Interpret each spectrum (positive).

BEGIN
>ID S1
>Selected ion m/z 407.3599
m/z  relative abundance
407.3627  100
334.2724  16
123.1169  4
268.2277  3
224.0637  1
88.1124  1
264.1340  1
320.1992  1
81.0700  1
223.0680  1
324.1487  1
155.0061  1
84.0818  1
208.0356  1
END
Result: Best ion formula, uncertain: C25H47N2O2+. A better scan would help confirm this. RT = 1.5 min.
Assigned peaks: 407.3627 = C25H47N2O2+ (precursor) | 334.2724 = C21H36NO2+ | 268.2277 = C16H30NO2+ | 123.1169 = C9H15+ | 88.1124 = C5H14N+ | 84.0818 = C5H10N+ | 81.0700 = C6H9+
Candidates for C25H46N2O2 [M+H]+, with the chance of each: CCCCCCCCCCCCC1CC(=O)N(C2CC(C)(C)NC(C)(C)C2)C1=O: 0.18 | CCCCCCCCCCCCn1c(O)cc(C2CC(C)(C)NC(C)(C)C2)c1O: 0.08 | CCC(C)(C)C1C(=O)N(C2CC(C)(C)NC(C)(C)C2)C(=O)C1CC(C)C(C)(C)C: 0.04 | CCCCCCCCCCCCC1CC(=O)N(C2(C)CC(C)NC(C)(C)C2)C1=O: 0.03 | something else: 0.67

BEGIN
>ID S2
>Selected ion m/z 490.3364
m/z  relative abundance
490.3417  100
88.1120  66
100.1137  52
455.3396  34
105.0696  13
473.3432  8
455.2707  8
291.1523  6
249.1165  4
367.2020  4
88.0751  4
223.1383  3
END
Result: Small ions: 105.0696 C8H9+, 88.1120 C5H14N+, 88.0751 C4H10NO+. Formula: undetermined. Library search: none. RT = 1.5 min

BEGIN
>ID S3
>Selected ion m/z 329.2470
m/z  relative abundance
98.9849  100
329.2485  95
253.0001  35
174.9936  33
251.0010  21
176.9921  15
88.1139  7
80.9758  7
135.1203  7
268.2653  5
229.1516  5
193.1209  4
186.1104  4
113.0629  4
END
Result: Best ion formula, uncertain: C22H33O2+. The call may need more than this one scan. RT = 1.6 min

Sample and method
Organism: Mus musculus
Study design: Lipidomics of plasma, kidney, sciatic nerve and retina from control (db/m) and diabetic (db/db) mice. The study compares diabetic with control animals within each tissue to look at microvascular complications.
Enos background: +/+
Health: control
Material: retina
Genotype: db/m
Title: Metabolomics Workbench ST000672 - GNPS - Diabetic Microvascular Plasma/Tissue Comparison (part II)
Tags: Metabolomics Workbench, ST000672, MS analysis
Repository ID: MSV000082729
